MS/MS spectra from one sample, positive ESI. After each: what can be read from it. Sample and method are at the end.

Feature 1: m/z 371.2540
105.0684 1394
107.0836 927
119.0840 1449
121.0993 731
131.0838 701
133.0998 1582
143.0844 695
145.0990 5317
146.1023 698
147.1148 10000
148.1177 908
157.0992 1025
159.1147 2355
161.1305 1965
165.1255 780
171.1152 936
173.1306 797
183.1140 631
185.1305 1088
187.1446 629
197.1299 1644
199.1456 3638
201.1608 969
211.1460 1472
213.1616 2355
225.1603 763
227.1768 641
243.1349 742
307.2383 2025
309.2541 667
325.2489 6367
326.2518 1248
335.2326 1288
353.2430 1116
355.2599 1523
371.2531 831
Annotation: Ion formula probably C24H35O3+. This scan alone may not settle the call. Much of the strong signal is not assigned to this ion. It comes off at 5.8 min.

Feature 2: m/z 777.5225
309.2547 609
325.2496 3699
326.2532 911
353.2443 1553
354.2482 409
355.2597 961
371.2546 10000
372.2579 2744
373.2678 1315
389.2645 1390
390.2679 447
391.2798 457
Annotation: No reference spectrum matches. Formula: undetermined. It comes off at 5.7 min.

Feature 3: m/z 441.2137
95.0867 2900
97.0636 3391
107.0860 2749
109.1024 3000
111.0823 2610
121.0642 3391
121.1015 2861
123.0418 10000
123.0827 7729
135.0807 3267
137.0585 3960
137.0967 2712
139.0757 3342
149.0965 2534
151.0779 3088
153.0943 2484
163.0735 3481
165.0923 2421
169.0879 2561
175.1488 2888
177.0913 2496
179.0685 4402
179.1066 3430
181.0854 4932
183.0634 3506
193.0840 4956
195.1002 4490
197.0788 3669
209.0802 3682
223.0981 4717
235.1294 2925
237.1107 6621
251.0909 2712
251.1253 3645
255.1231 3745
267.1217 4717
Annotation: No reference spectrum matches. Formula: undetermined. Small ions: 121.1015 C9H13+, 109.1024 C8H13+, 107.0860 C8H11+, 95.0867 C7H11+. It comes off at 7.4 min.

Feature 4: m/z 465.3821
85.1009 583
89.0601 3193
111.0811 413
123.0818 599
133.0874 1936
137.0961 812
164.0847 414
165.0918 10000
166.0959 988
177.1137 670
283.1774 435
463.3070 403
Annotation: Ion formula probably C25H53O7+. This scan alone may not settle the call. Estimated probability 0.72. It comes off at 7.2 min.
Peaks:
  85.1009 C6H13+
  111.0811 C7H11O+
  137.0961 C9H13O+
  165.0918 C10H13O2+
  283.1774 C12H27O7+
Possible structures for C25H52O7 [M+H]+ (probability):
  CCCCCCCCCCCCCOCCOCCOCCOCCOCCOCCO: 0.31
  CC(C)CCCCCCCCCCOCCOCCOCCOCCOCCOCCO: 0.03
  not listed: 0.66

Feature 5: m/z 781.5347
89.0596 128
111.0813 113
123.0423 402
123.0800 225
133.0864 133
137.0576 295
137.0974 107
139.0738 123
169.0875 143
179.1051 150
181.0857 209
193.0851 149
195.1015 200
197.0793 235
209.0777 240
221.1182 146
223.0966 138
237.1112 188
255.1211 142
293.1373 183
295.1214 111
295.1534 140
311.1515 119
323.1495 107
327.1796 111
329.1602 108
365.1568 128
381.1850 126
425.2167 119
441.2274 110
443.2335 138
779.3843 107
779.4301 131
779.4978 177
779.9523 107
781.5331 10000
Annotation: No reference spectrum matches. Formula: undetermined. Small ions: 137.0974 C9H13O+, 89.0596 C4H9O2+. It comes off at 6.8 min.

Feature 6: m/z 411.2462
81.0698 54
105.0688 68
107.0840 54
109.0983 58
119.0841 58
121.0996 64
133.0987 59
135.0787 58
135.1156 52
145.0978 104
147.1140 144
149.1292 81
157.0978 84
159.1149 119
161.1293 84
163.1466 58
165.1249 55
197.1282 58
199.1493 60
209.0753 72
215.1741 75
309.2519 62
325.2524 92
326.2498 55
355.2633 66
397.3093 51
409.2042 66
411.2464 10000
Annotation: Tentatively 3,12-Diketocholanic acid, CC(CCC(=O)O)C1CCC2C3CCC4CC(=O)CCC4(C)C3CC(=O)C12C (C24H36O4, [M+Na]+). Another ion of the same compound would help confirm this. Estimated probability 0.60. It comes off at 5.7 min.
Peaks:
  81.0698 C6H9+
  165.1249 C9H18NaO+
  199.1493 C15H19+
  411.2464 precursor

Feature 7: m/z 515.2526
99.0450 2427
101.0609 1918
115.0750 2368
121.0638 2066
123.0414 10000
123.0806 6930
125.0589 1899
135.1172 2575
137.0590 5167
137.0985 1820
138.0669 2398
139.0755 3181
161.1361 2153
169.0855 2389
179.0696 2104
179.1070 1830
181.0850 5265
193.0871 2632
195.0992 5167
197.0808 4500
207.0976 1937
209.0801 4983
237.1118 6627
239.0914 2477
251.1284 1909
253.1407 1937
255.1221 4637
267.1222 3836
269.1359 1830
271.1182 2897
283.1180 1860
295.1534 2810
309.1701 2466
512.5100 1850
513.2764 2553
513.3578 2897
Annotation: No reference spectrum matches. Formula: undetermined. Small ions: 135.1172 C10H15+. It comes off at 7.7 min.

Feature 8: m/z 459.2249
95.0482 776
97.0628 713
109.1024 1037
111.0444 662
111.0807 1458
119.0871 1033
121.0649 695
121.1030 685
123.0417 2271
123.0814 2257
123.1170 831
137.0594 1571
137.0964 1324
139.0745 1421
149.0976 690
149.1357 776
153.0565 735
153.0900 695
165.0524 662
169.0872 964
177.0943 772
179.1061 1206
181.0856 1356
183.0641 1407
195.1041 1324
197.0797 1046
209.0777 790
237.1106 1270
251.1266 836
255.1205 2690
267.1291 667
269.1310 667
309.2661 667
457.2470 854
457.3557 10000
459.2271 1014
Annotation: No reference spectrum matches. Formula: undetermined. Small ions: 109.1024 C8H13+. It comes off at 7.6 min.

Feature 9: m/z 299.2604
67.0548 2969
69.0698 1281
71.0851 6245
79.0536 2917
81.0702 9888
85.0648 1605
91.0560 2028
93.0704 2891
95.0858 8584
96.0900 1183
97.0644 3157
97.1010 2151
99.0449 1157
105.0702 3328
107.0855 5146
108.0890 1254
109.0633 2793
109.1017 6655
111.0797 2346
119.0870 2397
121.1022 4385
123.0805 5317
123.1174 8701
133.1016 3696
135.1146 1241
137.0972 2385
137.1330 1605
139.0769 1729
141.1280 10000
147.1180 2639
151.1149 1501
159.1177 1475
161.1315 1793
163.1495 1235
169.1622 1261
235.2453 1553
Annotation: Tentatively 10-Oxooctadecanoic acid, CCCCCCCCC(=O)CCCCCCCCC(=O)O (C18H34O3, [M+H]+). Likely class: Fatty Acyls. Estimated probability 0.63. It comes off at 7.2 min.
Peaks:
  67.0548 C5H7+
  69.0698 C5H9+
  71.0851 C5H11+
  79.0536 C6H7+
  81.0702 C6H9+
  85.0648 C5H9O+
  93.0704 C7H9+
  95.0858 C7H11+
  97.0644 C6H9O+
  97.1010 C7H13+
  99.0449 C5H7O2+
  105.0702 C8H9+
  107.0855 C8H11+
  109.0633 C7H9O+
  109.1017 C8H13+
  111.0797 C7H11O+
  119.0870 C9H11+
  121.1022 C9H13+
  123.1174 C9H15+
  133.1016 C10H13+
  137.0972 C9H13O+
  137.1330 C10H17+
  139.0769 C8H11O2+
  141.1280 C9H17O+
  147.1180 C11H15+
  159.1177 C12H15+
  161.1315 C12H17+
  163.1495 C12H19+
Possible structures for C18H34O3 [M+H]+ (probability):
  10-Oxooctadecanoic acid, CCCCCCCCC(=O)CCCCCCCCC(=O)O: 0.63
  not listed: 0.37

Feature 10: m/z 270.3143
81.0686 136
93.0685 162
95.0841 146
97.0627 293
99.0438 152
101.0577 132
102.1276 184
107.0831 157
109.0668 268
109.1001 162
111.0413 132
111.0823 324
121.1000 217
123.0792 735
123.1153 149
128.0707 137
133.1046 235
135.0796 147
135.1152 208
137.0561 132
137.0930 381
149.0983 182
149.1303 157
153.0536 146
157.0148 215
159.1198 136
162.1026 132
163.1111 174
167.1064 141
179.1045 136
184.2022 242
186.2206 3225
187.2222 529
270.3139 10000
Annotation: Ion formula probably C18H40N+. Likely class: Organonitrogen compounds. Estimated probability 0.73. It comes off at 6.1 min.
Peaks:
  102.1276 C6H16N+
  186.2206 C12H28N+ (loss of C6H12)
  270.3139 precursor

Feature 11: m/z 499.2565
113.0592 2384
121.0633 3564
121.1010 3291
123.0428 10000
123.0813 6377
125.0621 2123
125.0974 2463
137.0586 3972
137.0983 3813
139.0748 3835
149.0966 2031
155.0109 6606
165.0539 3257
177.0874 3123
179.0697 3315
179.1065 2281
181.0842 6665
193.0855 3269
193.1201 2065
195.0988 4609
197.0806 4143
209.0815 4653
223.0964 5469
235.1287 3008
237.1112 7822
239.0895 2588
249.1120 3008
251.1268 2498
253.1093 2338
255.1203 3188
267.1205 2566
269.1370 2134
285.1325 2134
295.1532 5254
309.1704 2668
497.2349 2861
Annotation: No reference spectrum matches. Formula: undetermined. Small ions: 125.0974 C8H13O+. It comes off at 7.6 min.

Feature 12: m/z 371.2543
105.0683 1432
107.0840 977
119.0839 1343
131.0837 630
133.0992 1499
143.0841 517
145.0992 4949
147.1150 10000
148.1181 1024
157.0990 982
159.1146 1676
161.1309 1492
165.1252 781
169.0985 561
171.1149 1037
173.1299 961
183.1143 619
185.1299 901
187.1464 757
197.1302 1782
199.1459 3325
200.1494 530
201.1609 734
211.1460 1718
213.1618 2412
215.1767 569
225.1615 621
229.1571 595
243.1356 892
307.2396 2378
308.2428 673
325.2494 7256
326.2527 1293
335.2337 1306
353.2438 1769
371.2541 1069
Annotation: Ion formula probably C24H35O3+. This scan alone may not settle the call. Much of the strong signal is not assigned to this ion. It comes off at 5.7 min.

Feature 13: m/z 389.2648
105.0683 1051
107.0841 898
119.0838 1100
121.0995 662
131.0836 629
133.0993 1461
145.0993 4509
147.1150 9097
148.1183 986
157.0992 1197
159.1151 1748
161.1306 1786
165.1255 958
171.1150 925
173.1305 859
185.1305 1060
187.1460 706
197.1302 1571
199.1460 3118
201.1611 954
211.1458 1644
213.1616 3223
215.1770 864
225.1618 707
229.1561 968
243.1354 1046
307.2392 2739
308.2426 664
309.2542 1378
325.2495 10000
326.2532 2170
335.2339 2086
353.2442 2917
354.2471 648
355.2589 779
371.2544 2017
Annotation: Composition C24H37O4+; not identified further. This scan alone may not settle the call. Much of the strong signal is not assigned to this ion. It comes off at 5.7 min.

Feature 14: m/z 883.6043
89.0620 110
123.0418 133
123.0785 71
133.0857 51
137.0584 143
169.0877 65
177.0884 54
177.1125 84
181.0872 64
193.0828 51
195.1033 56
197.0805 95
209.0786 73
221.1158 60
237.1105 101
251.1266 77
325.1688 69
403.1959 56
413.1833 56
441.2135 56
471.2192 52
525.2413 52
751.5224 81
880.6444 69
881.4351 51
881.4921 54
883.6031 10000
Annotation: Ion formula probably C54H84NaO8+. Another ion of the same compound would help confirm this. Estimated probability 0.63. It comes off at 7.0 min.
Peaks:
  123.0418 C5H8NaO2+
  169.0877 C9H13O3+
  177.0884 C9H14NaO2+
  181.0872 C10H13O3+
  193.0828 C9H14NaO3+
  195.1033 C11H15O3+
  525.2413 C28H38NaO8+
  883.6031 precursor

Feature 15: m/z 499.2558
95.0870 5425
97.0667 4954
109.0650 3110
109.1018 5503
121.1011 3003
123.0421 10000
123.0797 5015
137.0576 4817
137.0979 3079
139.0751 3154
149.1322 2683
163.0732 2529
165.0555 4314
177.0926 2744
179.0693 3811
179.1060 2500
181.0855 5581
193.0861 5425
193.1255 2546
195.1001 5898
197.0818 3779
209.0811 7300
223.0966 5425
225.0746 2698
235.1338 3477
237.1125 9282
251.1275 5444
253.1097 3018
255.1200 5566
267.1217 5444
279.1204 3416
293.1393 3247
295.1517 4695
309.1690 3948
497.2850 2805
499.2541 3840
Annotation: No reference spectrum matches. Formula: undetermined. Small ions: 109.1018 C8H13+, 95.0870 C7H11+. It comes off at 7.5 min.

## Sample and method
Species: Homo sapiens
Instrument: maXis
Extract: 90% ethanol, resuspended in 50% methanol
Material: feces (swab extract)
Method: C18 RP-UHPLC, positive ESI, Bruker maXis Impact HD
Data set: feeding study
Keywords: human, fecal, swab wash test
